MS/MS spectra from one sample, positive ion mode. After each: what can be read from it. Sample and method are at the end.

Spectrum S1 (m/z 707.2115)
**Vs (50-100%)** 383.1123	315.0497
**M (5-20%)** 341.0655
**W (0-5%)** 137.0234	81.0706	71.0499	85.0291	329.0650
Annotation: Ranked ion formulas (unconfirmed): C40H35O12+ (score 0.60, explains 80%). If right, neutral C40H34O12, [M+H]+. If C40H35O12+: fragment formulas: 383.1123 C21H19O7+, 341.0655 C18H13O7+, 315.0497 C16H11O7+, 137.0234 C7H5O3+, 81.0706 C6H9+. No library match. Energy setting: 27.5.

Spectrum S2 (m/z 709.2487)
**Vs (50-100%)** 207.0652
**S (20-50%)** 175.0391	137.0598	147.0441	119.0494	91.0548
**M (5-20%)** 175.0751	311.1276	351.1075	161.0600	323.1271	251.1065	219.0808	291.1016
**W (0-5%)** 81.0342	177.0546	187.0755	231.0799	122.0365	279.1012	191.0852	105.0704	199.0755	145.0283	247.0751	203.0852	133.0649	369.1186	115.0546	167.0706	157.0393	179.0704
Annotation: Tentative composition C37H41O14+. Energy setting: 27.5.
Peaks:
  81.0342 C5H5O+
  91.0548 C7H7+
  119.0494 C8H7O+
  137.0598 C8H9O2+
  147.0441 C9H7O2+
  161.0600 C10H9O2+
  175.0391 C10H7O3+
  175.0751 C11H11O2+
  177.0546 C10H9O3+
  207.0652 C11H11O4+
  219.0808 C16H11O+
  251.1065 C17H15O2+
  291.1016 C19H15O3+
  311.1276 C19H19O4+
  323.1271 C20H19O4+
  351.1075 C17H19O8+

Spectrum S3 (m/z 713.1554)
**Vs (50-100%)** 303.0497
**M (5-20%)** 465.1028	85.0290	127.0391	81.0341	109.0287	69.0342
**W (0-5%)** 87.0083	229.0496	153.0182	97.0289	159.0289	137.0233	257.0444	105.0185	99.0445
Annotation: [M+H]+ of C30H32O20; a weak lead is O=C(O)CC(=O)OCC1OC(Oc2c(-c3ccc(OC4OC(CO)C(O)C(O)C4O)c(O)c3)oc3cc(O)cc(O)c3c2=O)C(O)C(O)C1O or something close to it. Class: Flavonoids. Energy setting: 27.5.
Ranked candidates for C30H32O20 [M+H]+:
  O=C(O)CC(=O)OCC1OC(Oc2c(-c3ccc(OC4OC(CO)C(O)C(O)C4O)c(O)c3)oc3cc(O)cc(O)c3c2=O)C(O)C(O)C1O 0.12
  none of these 0.88
Peaks:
  69.0342 C4H5O+
  81.0341 C5H5O+
  85.0290 C4H5O2+
  109.0287 C6H5O2+
  127.0391 C6H7O3+
  303.0497 C15H11O7+
  465.1028 C21H21O12+

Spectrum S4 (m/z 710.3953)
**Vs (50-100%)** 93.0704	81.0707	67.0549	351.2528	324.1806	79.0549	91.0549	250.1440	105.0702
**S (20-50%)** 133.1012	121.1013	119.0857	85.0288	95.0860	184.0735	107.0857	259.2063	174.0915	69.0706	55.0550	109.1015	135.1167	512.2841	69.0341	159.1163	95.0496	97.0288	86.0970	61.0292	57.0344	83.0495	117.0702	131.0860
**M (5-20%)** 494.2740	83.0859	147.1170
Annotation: By mass alone: 147.1170 C11H15+, 135.1167 C10H15+, 133.1012 C10H13+, 131.0860 C10H11+, 121.1013 C9H13+, 119.0857 C9H11+, 117.0702 C9H9+, 109.1015 C8H13+, 107.0857 C8H11+, 105.0702 C8H9+, 97.0288 C5H5O2+, 95.0860 C7H11+, 95.0496 C6H7O+, 93.0704 C7H9+, 86.0970 C5H12N+, 85.0288 C4H5O2+, 83.0859 C6H11+, 83.0495 C5H7O+. No confident formula. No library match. Energy setting: 27.5.

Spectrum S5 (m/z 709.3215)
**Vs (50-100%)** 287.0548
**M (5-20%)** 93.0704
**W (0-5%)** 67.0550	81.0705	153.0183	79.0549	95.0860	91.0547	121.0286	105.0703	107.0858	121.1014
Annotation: Tentative composition C39H49O12+. Energy setting: 27.5.
Peaks:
  67.0550 C5H7+
  79.0549 C6H7+
  81.0705 C6H9+
  93.0704 C7H9+
  153.0183 C7H5O4+
  287.0548 C15H11O6+

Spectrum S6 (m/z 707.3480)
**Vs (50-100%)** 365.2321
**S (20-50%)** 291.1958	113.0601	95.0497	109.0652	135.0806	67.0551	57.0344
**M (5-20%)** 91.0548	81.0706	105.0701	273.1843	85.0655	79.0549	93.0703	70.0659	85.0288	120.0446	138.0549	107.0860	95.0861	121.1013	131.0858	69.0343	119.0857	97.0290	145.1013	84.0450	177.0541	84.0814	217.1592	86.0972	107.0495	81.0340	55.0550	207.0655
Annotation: By mass alone: 145.1013 C11H13+, 138.0549 C7H8NO2+, 135.0806 C9H11O+, 131.0858 C10H11+, 121.1013 C9H13+, 119.0857 C9H11+, 113.0601 C6H9O2+, 109.0652 C7H9O+, 107.0860 C8H11+, 107.0495 C7H7O+, 105.0701 C8H9+, 97.0290 C5H5O2+, 95.0861 C7H11+, 95.0497 C6H7O+, 93.0703 C7H9+, 85.0288 C4H5O2+, 84.0450 C4H6NO+, 81.0340 C5H5O+. No confident formula. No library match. Energy setting: 27.5.

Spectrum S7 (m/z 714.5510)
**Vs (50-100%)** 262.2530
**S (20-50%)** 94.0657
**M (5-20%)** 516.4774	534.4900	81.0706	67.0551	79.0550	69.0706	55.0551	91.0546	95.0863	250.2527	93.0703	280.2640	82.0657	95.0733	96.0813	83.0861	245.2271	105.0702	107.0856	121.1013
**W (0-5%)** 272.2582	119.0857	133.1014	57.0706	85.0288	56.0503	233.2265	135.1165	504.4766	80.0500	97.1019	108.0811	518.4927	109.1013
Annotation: A weak lead: HexCer 34:2;O3, C40H75NO9, [M+H]+. Energy setting: 27.5.
Peaks:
  55.0551 C4H7+
  57.0706 C4H9+
  67.0551 C5H7+
  69.0706 C5H9+
  79.0550 C6H7+
  81.0706 C6H9+
  82.0657 C5H8N+
  83.0861 C6H11+
  85.0288 C4H5O2+
  91.0546 C7H7+
  93.0703 C7H9+
  94.0657 C6H8N+
  95.0863 C7H11+
  96.0813 C6H10N+
  105.0702 C8H9+
  107.0856 C8H11+
  119.0857 C9H11+
  121.1013 C9H13+
  133.1014 C10H13+
  245.2271 C18H29+
  250.2527 C17H32N+
  262.2530 C18H32N+
  272.2582 C16H34NO2+
  280.2640 C18H34NO+
  516.4774 C34H62NO2+
  534.4900 C34H64NO3+

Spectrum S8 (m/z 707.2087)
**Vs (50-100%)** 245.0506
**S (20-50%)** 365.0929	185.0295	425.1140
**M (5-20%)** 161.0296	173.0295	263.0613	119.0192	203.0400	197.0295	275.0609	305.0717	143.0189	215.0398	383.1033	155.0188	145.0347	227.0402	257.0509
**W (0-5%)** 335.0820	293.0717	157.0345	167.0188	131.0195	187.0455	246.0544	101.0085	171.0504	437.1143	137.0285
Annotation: Ranked ion formulas (unconfirmed): C35H35N2O14+ (score 0.10, explains 87%). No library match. Energy setting: 27.5.

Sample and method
Source given for the study: Albizia julibrissin
Mass spectrometer: Q Exactive
Project: Reference metabolome of Albizia julibrissin, several tissues, redundant spectra removed
